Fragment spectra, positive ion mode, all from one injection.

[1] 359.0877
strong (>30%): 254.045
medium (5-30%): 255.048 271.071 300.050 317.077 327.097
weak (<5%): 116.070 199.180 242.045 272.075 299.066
Ranked ion formulas (unconfirmed): C12H20N2NaO7S+ (96% of fragment height). RT = 194 s

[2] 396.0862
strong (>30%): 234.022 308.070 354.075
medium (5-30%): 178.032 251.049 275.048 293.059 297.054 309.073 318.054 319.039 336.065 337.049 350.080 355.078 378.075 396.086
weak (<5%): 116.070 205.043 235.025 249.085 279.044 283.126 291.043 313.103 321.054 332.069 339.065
Likely iron adduct ion: FeC17H24O7+. (p = 0.72). RT = 171 s

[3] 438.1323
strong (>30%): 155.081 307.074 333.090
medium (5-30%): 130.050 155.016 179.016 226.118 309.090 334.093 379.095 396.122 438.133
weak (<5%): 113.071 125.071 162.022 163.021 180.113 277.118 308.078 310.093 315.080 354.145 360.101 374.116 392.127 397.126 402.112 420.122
Ranked ion formulas (unconfirmed): C19H24N3O7S+ (100% of fragment height). If right, neutral C19H23N3O7S, [M+H]+. If C19H24N3O7S+: peaks explained: 396.122 C17H22N3O6S+, 379.095 C17H19N2O6S+, 333.090 C16H17N2O4S+, 309.090 C14H17N2O4S+, 307.074 C14H15N2O4S+, 226.118 C10H16N3O3+, 179.016 C9H7O2S+, 155.081 C7H11N2O2+, 155.016 C7H7O2S+, 130.050 C5H8NO3+. Losses from the precursor: C2H2O to 396.122, C5H7NO3 to 309.090. RT = 104 s

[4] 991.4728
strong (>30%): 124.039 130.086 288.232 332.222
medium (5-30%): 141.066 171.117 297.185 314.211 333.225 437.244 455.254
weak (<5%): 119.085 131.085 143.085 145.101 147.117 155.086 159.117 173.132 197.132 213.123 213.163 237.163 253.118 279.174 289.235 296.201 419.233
Small ions: 171.117 C13H15+, 141.066 C6H9N2O2+. RT = 325 s

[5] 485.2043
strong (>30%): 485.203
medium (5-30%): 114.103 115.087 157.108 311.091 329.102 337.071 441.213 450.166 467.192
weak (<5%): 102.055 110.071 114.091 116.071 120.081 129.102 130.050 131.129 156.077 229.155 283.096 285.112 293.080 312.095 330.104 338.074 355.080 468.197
Tentative composition C24H29N4O7+. This scan alone may not settle the call. (p = 0.56). RT = 171 s.
Peak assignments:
  102.055 C4H8NO2+
  110.071 C5H8N3+
  114.091 C6H12NO+
  114.103 C5H12N3+
  115.087 C5H11N2O+
  116.071 C5H10NO2+
  120.081 C8H10N+
  129.102 C6H13N2O+
  130.050 C5H8NO3+
  131.129 C5H15N4+
  156.077 C6H10N3O2+
  157.108 C6H13N4O+
  229.155 C11H21N2O3+
  283.096 C17H15O4+
  285.112 C17H17O4+
  293.080 C18H13O4+
  311.091 C18H15O5+
  329.102 C18H17O6+
  337.071 C19H13O6+
  355.080 C19H15O7+
  441.213 C23H29N4O5+ (CO2 lost)
  450.166 C24H24N3O6+ (H2O + NH3 lost)
  467.192 C24H27N4O6+ (H2O lost)
  485.203 C24H29N4O7+ precursor

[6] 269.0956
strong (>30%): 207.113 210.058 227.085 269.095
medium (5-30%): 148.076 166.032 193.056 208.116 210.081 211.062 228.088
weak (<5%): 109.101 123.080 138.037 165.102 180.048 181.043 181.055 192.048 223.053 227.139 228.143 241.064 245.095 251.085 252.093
Likely formula C12H16N2O3S ([M+H]+, ion C12H17N2O3S+). (p = 0.78). RT = 95 s.
Peak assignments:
  148.076 C9H10NO+
  166.032 C8H8NOS+
  192.048 C10H10NOS+ (C2H7NO2 lost)
  207.113 C11H15N2O2+ (CH2OS lost)
  210.058 C10H12NO2S+ (C2H5NO lost)
  227.085 C10H15N2O2S+ (C2H2O lost)
  269.095 C12H17N2O3S+ precursor

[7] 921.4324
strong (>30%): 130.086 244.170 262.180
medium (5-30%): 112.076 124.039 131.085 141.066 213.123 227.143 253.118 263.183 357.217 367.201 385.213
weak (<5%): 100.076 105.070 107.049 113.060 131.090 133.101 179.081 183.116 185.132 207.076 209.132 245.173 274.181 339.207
Tentative composition C49H61N8O8S+. (p = 0.57). RT = 306 s.
Peak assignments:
  112.076 C6H10NO+
  113.060 C6H9O2+
  124.039 C6H6NO2+
  130.086 C6H12NO2+
  131.085 C10H11+
  141.066 C6H9N2O2+
  185.132 C14H17+
  227.143 C16H19O+
  244.170 C16H22NO+
Candidates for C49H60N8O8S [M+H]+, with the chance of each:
  0.15 CCC(C)C(NC(=O)OC)C(=O)N1CCCC1C1=NS(=O)(=O)c2cc(-c3ccc(-c4ccc5nc(C6CCCN6C(=O)C(NC(=O)OC)C(C)C)[nH]c5c4)c4c3CC3CCCC43)ccc2N1
  0.04 CCC(C)C(NC(=O)OC)C(=O)N1CCCC1C1=NS(=O)(=O)c2ccc(-c3ccc(-c4ccc5nc(C6CCCN6C(=O)C(NC(=O)OC)C(C)C)[nH]c5c4)c4c3CC3CCCC43)cc2N1
  0.81 other

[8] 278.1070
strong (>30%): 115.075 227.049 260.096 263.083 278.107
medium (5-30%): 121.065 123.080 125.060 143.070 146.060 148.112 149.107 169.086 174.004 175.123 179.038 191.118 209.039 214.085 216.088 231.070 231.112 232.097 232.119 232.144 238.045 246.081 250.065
Tentative composition C12H16N5OS+. Another ion of the same compound would help confirm this. (p = 0.80). RT = 145 s.
Peak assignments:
  121.065 C8H9O+
  123.080 C8H11O+
  146.060 C9H8NO+
  148.112 C10H14N+
  149.107 C9H13N2+
  175.123 C11H15N2+
  179.038 C7H7N4S+ (C5H9NO lost)
  191.118 C11H15N2O+ (CHN3S lost)
  214.085 C11H10N4O+•
  216.088 C10H10N5O+ (C2H6S lost)
  231.070 C11H11N4S+ (CH5NO lost)
  231.112 C11H13N5O+•
  232.119 C11H14N5O+ (CH2S lost)
  246.081 C11H12N5S+ (CH4O lost)
  260.096 C12H14N5S+ (H2O lost)
  263.083 C11H13N5OS+•
  278.107 C12H16N5OS+ precursor

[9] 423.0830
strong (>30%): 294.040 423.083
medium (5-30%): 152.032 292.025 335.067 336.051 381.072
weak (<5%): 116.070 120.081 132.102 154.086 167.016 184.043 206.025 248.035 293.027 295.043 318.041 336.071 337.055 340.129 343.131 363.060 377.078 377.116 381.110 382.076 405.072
Likely formula C16H20N2O8S ([M+Na]+, ion C16H20N2NaO8S+). Another ion of the same compound would help confirm this. (p = 0.88). RT = 103 s.
Peak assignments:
  132.102 C6H14NO2+
  152.032 C5H7NNaO3+
  154.086 C8H12NO2+
  184.043 C8H10NO2S+
  292.025 C11H11NNaO5S+
  294.040 C11H13NNaO5S+
  335.067 C13H16N2NaO5S+ (C3H4O3 lost)
  336.051 C13H15NNaO6S+ (C3H5NO2 lost)
  381.072 C14H18N2NaO7S+ (C2H2O lost)
  405.072 C16H18N2NaO7S+ (H2O lost)
  423.083 C16H20N2NaO8S+ precursor

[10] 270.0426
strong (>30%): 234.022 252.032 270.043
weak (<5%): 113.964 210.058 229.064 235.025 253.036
Ranked ion formulas (unconfirmed): C11H12NO5S+ (78% of fragment height). If right, neutral C11H11NO5S, [M+H]+. If C11H12NO5S+: fragment formulas: 252.032 C11H10NO4S+, 234.022 C11H8NO3S+. Losses from the precursor: H2O to 252.032, 2 H2O to 234.022. RT = 111 s

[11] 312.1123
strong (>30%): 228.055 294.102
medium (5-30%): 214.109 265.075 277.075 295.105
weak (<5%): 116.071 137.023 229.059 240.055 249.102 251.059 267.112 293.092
Likely formula C12H17N5O3S ([M+H]+, ion C12H18N5O3S+). (p = 0.76). RT = 162 s.
Peak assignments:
  214.109 C11H12N5+ (CH6O3S lost)
  228.055 C7H10N5O2S+ (C5H8O lost)
  265.075 C11H13N4O2S+ (CH5NO lost)
  277.075 C12H13N4O2S+ (H2O + NH3 lost)
  294.102 C12H16N5O2S+ (H2O lost)

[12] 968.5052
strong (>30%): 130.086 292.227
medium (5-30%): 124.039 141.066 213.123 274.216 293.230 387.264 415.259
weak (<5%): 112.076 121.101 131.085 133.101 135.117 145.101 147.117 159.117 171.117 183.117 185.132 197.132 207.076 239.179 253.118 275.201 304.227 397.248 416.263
Small ions: 141.066 C6H9N2O2+, 124.039 C6H6NO2+. RT = 323 s

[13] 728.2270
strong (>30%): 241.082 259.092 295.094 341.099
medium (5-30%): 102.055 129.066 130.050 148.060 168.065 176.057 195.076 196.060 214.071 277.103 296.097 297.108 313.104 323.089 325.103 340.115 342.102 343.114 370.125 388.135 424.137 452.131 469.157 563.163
Likely formula C30H33N9O13 ([M+H]+, ion C30H34N9O13+). Class: Carboxylic acids and derivatives. (p = 0.81). RT = 97 s.
Peak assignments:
  102.055 C4H8NO2+
  129.066 C5H9N2O2+
  130.050 C5H8NO3+
  148.060 C5H10NO4+
  168.065 C8H10NO3+
  176.057 C7H6N5O+
  195.076 C9H11N2O3+
  196.060 C9H10NO4+
  214.071 C9H12NO5+
  241.082 C10H13N2O5+
  259.092 C10H15N2O6+
Candidates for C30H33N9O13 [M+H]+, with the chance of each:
  0.15 Nc1nc2ncc(CN(C=O)c3ccc(C(=O)NC(CCC(=O)NC(CCC(=O)NC(CCC(=O)O)C(=O)O)C(=O)O)C(=O)O)cc3)nc2c(=O)[nH]1
  0.85 other

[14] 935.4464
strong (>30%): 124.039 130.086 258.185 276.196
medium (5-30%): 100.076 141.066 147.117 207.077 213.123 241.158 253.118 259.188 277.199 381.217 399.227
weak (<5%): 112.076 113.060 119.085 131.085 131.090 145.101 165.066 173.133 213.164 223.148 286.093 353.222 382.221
Small ions: 147.117 C11H15+, 141.066 C6H9N2O2+. RT = 324 s

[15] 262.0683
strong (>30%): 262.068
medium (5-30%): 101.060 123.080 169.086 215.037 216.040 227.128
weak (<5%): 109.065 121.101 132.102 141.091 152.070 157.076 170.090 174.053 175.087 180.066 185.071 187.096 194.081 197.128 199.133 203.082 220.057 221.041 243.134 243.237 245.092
Small ions: 157.076 C10H9N2+, 101.060 C5H9O2+. RT = 40 s

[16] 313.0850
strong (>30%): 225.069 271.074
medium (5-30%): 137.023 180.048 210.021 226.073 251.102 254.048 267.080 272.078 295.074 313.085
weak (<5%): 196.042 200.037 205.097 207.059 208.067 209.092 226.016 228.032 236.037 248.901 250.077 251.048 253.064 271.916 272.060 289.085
Likely formula C13H16N2O5S ([M+H]+, ion C13H17N2O5S+). Class: Carboxylic acids and derivatives. (p = 0.86). RT = 84 s.
Peak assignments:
  137.023 C7H5O3+
  180.048 C9H10NOS+
  210.021 C9H8NO3S+
  225.069 C10H13N2O2S+ (C3H4O3 lost)
  251.102 C12H15N2O4+ (CH2OS lost)
  254.048 C11H12NO4S+ (C2H5NO lost)
  267.080 C12H15N2O3S+ (CH2O2 lost)
  271.074 C11H15N2O4S+ (C2H2O lost)
  295.074 C13H15N2O4S+ (H2O lost)
  313.085 C13H17N2O5S+ precursor

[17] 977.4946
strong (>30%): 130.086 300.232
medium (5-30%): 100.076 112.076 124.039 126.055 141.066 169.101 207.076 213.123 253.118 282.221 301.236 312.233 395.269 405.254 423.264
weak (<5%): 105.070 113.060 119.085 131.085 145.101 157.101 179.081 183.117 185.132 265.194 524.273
Small ions: 169.101 C13H13+, 141.066 C6H9N2O2+. RT = 324 s

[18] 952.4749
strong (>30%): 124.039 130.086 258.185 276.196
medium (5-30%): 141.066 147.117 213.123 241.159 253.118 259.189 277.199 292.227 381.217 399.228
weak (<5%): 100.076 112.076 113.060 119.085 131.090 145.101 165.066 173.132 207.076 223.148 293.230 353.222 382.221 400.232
Small ions: 147.117 C11H15+, 141.066 C6H9N2O2+. RT = 325 s

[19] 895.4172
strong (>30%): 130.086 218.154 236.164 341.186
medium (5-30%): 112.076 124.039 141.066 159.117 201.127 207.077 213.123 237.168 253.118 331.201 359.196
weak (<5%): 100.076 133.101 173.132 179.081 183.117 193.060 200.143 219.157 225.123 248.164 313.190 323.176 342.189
Small ions: 159.117 C12H15+, 141.066 C6H9N2O2+, 130.086 C6H12NO2+, 124.039 C6H6NO2+, 112.076 C6H10NO+. RT = 280 s

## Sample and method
Sample origin: Streptomyces sp.
Acquired on: Q Exactive
Sample: extract: methanol; method: C18 reversed phase, positive mode DDA, Q Exactive; material: culture extract; medium: ISP-2 agar; time: 14 days
Study: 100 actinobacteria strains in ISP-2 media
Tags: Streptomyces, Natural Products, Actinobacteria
